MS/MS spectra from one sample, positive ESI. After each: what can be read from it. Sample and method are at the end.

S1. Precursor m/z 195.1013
**intense [>50%]** 89.0597
**moderate [15-50%]** 133.0859 / 135.0440 [C8H7O2+] / 145.0284 / 149.0962 [C10H13O+] / 177.0547 / 177.0908 [C11H13O2+] / 195.1013 [C11H15O3+ precursor]
**faint [<15%]** 58.0657 / 73.0287 [C3H5O2+] / 91.0542 [C7H7+] / 93.0700 [C7H9+] / 94.0649 / 105.0699 / 107.0702 [C4H11O3+] / 107.0855 [C8H11+] / 109.0647 / 111.0439 [C6H7O2+] / 113.9636 / 121.0649 [C8H9O+] / 121.1012 [C9H13+] / 131.0854 [C10H11+] / 131.9740 / 133.1013 / 135.0803 [C9H11O+] / 135.1169 / 136.0476 / 139.1118 / 148.0756 / 149.0600 [C9H9O2+] / 149.0794 / 149.9612 / 151.0966 / 153.0547 [C8H9O3+] / 167.1066 [C10H15O2+] / 172.9774
Annotation: Likely formula C11H14O3 ([M+H]+, ion C11H15O3+). RT 2.2 min.

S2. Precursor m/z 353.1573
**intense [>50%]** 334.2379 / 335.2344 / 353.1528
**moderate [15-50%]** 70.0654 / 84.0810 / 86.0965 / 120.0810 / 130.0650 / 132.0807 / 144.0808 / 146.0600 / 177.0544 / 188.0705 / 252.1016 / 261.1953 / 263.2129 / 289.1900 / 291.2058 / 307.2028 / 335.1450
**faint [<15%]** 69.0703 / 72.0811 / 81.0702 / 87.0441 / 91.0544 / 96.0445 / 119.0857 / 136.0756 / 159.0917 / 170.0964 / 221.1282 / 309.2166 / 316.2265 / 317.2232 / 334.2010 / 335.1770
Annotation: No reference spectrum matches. Formula: undetermined. By mass alone: 170.0964 C12H12N+, 159.0917 C10H11N2+, 144.0808 C10H10N+, 132.0807 C9H10N+, 130.0650 C9H8N+, 120.0810 C8H10N+, 119.0857 C9H11+, 96.0445 C5H6NO+, 91.0544 C7H7+, 87.0441 C4H7O2+, 86.0965 C5H12N+, 84.0810 C5H10N+, 81.0702 C6H9+, 72.0811 C4H10N+, 70.0654 C4H8N+, 69.0703 C5H9+. RT 2.3 min.

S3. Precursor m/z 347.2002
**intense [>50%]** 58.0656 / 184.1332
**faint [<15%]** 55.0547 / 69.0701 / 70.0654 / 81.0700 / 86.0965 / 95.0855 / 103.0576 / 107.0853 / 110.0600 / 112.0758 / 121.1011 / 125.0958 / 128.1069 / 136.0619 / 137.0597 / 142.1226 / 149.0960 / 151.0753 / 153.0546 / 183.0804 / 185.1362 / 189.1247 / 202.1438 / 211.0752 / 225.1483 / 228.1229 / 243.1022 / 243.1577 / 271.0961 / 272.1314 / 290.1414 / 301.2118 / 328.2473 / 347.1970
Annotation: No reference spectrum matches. Formula: undetermined. By mass alone: 86.0965 C5H12N+, 58.0656 C3H8N+. RT 2.3 min.

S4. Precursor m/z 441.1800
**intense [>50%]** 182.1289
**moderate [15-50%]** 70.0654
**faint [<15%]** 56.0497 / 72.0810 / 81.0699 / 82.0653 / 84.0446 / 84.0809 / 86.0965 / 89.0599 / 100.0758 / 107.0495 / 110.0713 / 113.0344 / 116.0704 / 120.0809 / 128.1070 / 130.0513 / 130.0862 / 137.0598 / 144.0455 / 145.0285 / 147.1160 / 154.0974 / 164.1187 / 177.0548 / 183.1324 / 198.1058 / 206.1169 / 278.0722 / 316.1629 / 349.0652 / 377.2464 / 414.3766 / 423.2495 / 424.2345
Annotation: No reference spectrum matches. Formula: undetermined. By mass alone: 86.0965 C5H12N+, 84.0809 C5H10N+, 72.0810 C4H10N+, 70.0654 C4H8N+. RT 2.4 min.

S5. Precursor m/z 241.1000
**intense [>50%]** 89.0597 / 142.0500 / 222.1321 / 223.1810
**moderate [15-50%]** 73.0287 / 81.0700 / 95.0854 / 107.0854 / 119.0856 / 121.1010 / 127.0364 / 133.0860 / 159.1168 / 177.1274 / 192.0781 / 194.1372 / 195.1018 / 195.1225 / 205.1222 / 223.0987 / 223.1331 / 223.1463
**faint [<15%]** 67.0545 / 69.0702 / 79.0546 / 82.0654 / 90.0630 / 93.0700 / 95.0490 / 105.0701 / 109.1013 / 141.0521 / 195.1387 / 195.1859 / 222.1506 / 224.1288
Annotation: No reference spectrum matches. Formula: undetermined. By mass alone: 159.1168 C12H15+, 121.1010 C9H13+, 119.0856 C9H11+, 109.1013 C8H13+, 107.0854 C8H11+, 105.0701 C8H9+, 95.0854 C7H11+, 93.0700 C7H9+, 89.0597 C4H9O2+, 82.0654 C5H8N+, 81.0700 C6H9+, 79.0546 C6H7+, 73.0287 C3H5O2+, 69.0702 C5H9+, 67.0545 C5H7+. RT 2.4 min.

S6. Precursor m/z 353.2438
**intense [>50%]** 353.2441 [C19H33N2O4+ precursor]
**moderate [15-50%]** 335.2333 [C19H31N2O3+]
**faint [<15%]** 70.0654 / 81.0701 / 86.0966 / 87.0443 / 95.0855 / 105.0698 / 107.0855 / 109.0646 / 109.1013 / 123.0553 / 123.0805 / 137.0597 [C8H9O2+] / 141.0660 / 144.0808 [C10H10N+] / 150.0913 [C9H12NO+] / 152.0708 / 177.0544 / 273.2329 / 289.2264 [C18H29N2O+] / 298.2158 / 299.2191 / 316.2270 / 317.2251 / 334.2378 / 335.1473 / 336.1808 / 336.2355
Annotation: Likely formula C19H32N2O4 ([M+H]+, ion C19H33N2O4+). Class: Fatty Acyls. RT 2.5 min.

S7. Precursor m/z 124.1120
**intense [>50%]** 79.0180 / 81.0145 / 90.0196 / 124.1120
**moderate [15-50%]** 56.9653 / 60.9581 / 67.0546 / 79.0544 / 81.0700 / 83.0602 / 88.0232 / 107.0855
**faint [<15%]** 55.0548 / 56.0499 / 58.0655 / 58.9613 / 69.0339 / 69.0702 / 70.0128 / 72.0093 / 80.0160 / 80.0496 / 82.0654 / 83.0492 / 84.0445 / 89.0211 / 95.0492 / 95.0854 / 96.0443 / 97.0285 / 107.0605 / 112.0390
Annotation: Best ion formula, uncertain: C8H14N+. Possibly formed in the source. RT 2.5 min.

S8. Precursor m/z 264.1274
**intense [>50%]** 196.0651 [C7H10N5S+] / 264.1275 [C12H18N5S+ precursor]
**moderate [15-50%]** 208.0652 [C8H10N5S+]
**faint [<15%]** 69.0701 [C5H9+] / 148.0617 / 168.0781 / 181.0416 / 197.0681 / 246.1491
Annotation: Tentatively CSc1nc(NCC=C(C)C)c2ncn(C)c2n1 or a related isomer (C12H17N5S, [M+H]+). Class: Imidazopyrimidines. RT 2.5 min.
Possible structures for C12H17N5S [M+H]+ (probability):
CSc1nc(NCC=C(C)C)c2ncn(C)c2n1 (0.31)
CSc1nc(NCC=C(C)C)c2c(ncn2C)n1 (0.09)
CSc1nc(NCC=C(C)C)c2n[nH]c(C)c2n1 (0.03)
something else (0.57)

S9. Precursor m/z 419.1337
**intense [>50%]** 223.0603 [C11H11O5+] / 233.0809 [C13H13O4+]
**moderate [15-50%]** 95.0127 [C5H3O2+] / 151.0391 [C8H7O3+] / 178.0625 [C10H10O3+•] / 181.0495 [C9H9O4+] / 195.0654 [C10H11O4+] / 249.0755 [C13H13O5+]
**faint [<15%]** 68.9975 [C3HO2+] / 86.0967 / 91.0543 [C7H7+] / 117.0696 [C9H9+] / 137.0599 [C8H9O2+] / 145.0650 [C10H9O+] / 153.0546 [C8H9O3+] / 161.0598 [C10H9O2+] / 163.0389 [C9H7O3+] / 167.0703 [C9H11O3+] / 171.0447 [C11H7O2+] / 173.0598 [C11H9O2+] / 175.0750 [C11H11O2+] / 177.0546 [C10H9O3+] / 180.0413 / 189.0547 [C11H9O3+] / 191.0704 [C11H11O3+] / 196.0729 [C10H12O4+•] / 201.0552 [C12H9O3+] / 203.0701 [C12H11O3+] / 205.0862 [C12H13O3+] / 206.0571 / 219.0650 [C12H11O4+] / 221.0809 [C12H13O4+] / 224.0638 / 277.0698 [C14H13O6+] / 371.1119 [C20H19O7+] / 401.1208 [C21H21O8+]
Annotation: Likely formula C21H22O9 ([M+H]+, ion C21H23O9+). RT 2.6 min.

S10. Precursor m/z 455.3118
**intense [>50%]** 437.3015 [C24H41N2O5+]
**moderate [15-50%]** 84.0809 [C5H10N+] / 130.0863 [C6H12NO2+] / 419.2916 [C24H39N2O4+] / 438.3054
**faint [<15%]** 55.0547 / 69.0703 / 70.0654 [C4H8N+] / 81.0448 [C4H5N2+] / 81.0700 / 83.0857 [C6H11+] / 86.0965 [C5H12N+] / 95.0856 [C7H11+] / 97.1012 [C7H13+] / 109.1013 / 125.0960 [C8H13O+] / 127.0501 [C5H7N2O2+] / 128.1435 [C8H18N+] / 143.0453 [C5H7N2O3+] / 147.1126 [C6H15N2O2+] / 194.1906 / 200.0706 [C12H10NO2+] / 212.2006 / 257.2223 / 260.0919 / 261.0938 / 265.1946 / 290.2114 [C18H28NO2+] / 308.2211 / 356.2576 / 358.2744 / 373.2864 / 391.2964 / 392.2796 [C23H38NO4+] / 401.2819 / 455.3083 [C24H43N2O6+ precursor]
Annotation: Likely formula C24H42N2O6 ([M+H]+, ion C24H43N2O6+). RT 2.6 min.

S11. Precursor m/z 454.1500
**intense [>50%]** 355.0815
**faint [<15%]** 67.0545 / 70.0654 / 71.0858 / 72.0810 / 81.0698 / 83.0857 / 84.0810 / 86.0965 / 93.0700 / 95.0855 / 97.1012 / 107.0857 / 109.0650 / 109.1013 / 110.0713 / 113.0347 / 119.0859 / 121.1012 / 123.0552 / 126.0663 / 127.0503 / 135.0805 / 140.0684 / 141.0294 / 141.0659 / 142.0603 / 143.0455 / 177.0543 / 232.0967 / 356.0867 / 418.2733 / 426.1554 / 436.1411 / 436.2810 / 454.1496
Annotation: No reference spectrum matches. Formula candidates: C25H20N5O4+, score 0.39. By mass alone: 141.0659 C6H9N2O2+, 141.0294 C5H5N2O3+, 95.0855 C7H11+, 86.0965 C5H12N+, 84.0810 C5H10N+, 70.0654 C4H8N+. RT 2.7 min.

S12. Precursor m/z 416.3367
**intense [>50%]** 416.3372 [C23H46NO5+ precursor]
**moderate [15-50%]** 89.0597 / 102.0913 [C5H12NO+] / 167.0703 [C9H11O3+] / 181.0496
**faint [<15%]** 60.0813 [C3H10N+] / 67.0546 [C5H7+] / 70.0654 [C4H8N+] / 71.0857 [C5H11+] / 72.0810 [C4H10N+] / 73.0287 [C3H5O2+] / 81.0700 [C6H9+] / 86.0601 [C4H8NO+] / 86.0964 [C5H12N+] / 87.0440 [C4H7O2+] / 93.0699 [C7H9+] / 95.0856 [C7H11+] / 97.1011 [C7H13+] / 104.1068 [C5H14NO+] / 107.0855 [C8H11+] / 109.1012 [C8H13+] / 119.0857 [C9H11+] / 125.0959 [C8H13O+] / 131.0489 [C9H7O+] / 133.0859 / 135.0807 [C9H11O+] / 163.0753 [C10H11O2+] / 166.0683 / 166.1225 [C10H16NO+] / 173.0597 / 177.1124 / 191.0703 / 233.0808 / 258.2062 [C14H28NO3+] / 371.2268 / 387.1441
Annotation: Best ion formula, uncertain: C23H46NO5+. RT 2.8 min.
Possible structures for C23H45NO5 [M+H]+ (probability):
16-undec-10-enyl-1,4,7,10,13-pentaoxa-16-azacyclooctadecane, C=CCCCCCCCCCN1CCOCCOCCOCCOCCOCC1 (0.14)
something else (0.86)

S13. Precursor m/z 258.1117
**intense [>50%]** 230.1176 [C14H16NO2+] / 258.1122 [C15H16NO3+ precursor]
**moderate [15-50%]** 105.0335 [C7H5O+]
**faint [<15%]** 55.0548 / 57.0703 / 69.0701 / 79.0544 / 81.0700 / 84.0808 / 85.1011 / 88.0392 / 91.0542 [C7H7+] / 92.0574 / 93.0698 / 95.0855 / 97.0647 / 106.0368 / 107.0856 / 109.1013 / 111.0440 / 113.0959 / 117.0698 [C9H9+] / 118.0732 / 121.0649 / 131.0856 / 133.1012 / 134.0965 / 135.1003 / 135.1163 / 180.1746 / 193.1585 / 197.1335 / 221.1543 / 231.1209 / 239.1254 / 240.1956
Annotation: Likely formula C15H15NO3 ([M+H]+, ion C15H16NO3+). RT 2.8 min.

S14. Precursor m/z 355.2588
**intense [>50%]** 73.0287 [C3H5O2+] / 89.0597 / 293.2106 [C18H29O3+] / 355.2616 [C19H35N2O4+ precursor]
**moderate [15-50%]** 81.0701 [C6H9+] / 95.0856 [C7H11+] / 107.0856 [C8H11+] / 109.1010 [C8H13+] / 133.0859 / 139.1118 [C9H15O+] / 151.1117 [C10H15O+] / 187.0751 [C12H11O2+] / 294.2424 [C18H32NO2+] / 322.2009 / 323.2048
**faint [<15%]** 69.0702 [C5H9+] / 70.0654 [C4H8N+] / 79.0544 [C6H7+] / 93.0700 [C7H9+] / 95.0492 [C6H7O+] / 99.0802 [C6H11O+] / 109.0646 [C7H9O+] / 119.0858 [C9H11+] / 121.1010 [C9H13+] / 125.0959 [C8H13O+] / 133.1011 [C10H13+] / 135.0804 [C9H11O+] / 137.0963 [C9H13O+] / 145.0649 [C10H9O+] / 155.1066 [C9H15O2+] / 159.1167 [C12H15+] / 173.1180 [C9H17O3+] / 177.1276 [C12H17O+] / 275.1996 [C18H27O2+] / 294.2126 / 304.1893
Annotation: Best ion formula, uncertain: C19H35N2O4+. RT 2.8 min.

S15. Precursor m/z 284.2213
**intense [>50%]** 142.0862 [C7H12NO2+]
**moderate [15-50%]** 89.0597 / 124.0757 [C7H10NO+] / 181.0859 / 284.2223 [C16H30NO3+ precursor]
**faint [<15%]** 57.0703 / 67.0546 / 71.0856 / 73.0286 [C3H5O2+] / 79.0545 / 81.0700 / 82.0652 / 86.0963 / 87.0440 / 90.0548 / 93.0699 / 95.0854 / 96.0807 / 99.0804 / 107.0855 / 111.0804 / 119.0855 / 121.1013 / 123.0439 / 133.0858 / 139.0755 / 143.0898 / 152.1069 [C9H14NO+] / 163.0752 / 170.1174 [C9H16NO2+] / 182.0892 / 224.2009 [C14H26NO+] / 237.1482 / 238.1495 / 239.1485 / 266.2118
Annotation: Likely formula C16H29NO3 ([M+H]+, ion C16H30NO3+). RT 2.9 min.

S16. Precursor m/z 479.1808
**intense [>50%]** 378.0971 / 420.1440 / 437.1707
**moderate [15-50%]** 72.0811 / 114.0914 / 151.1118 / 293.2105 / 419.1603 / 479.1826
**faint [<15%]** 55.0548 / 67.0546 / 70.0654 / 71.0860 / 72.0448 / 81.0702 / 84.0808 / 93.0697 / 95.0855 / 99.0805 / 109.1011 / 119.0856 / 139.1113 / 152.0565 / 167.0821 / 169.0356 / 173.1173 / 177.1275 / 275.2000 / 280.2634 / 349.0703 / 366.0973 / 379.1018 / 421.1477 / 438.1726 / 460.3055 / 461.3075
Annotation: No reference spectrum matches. Formula: undetermined. Mass differences fit C2H2O to 437.1707, C2H4O2 to 419.1603. By mass alone: 151.1118 C10H15O+, 109.1011 C8H13+, 72.0811 C4H10N+. RT 2.9 min.

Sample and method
Source given for the study: environmental samples
Instrument: Q Exactive
Preparation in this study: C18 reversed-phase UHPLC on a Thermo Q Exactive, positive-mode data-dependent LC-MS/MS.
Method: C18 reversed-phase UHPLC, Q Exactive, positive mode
Data set: EMP 500 Metabolomics
Tags: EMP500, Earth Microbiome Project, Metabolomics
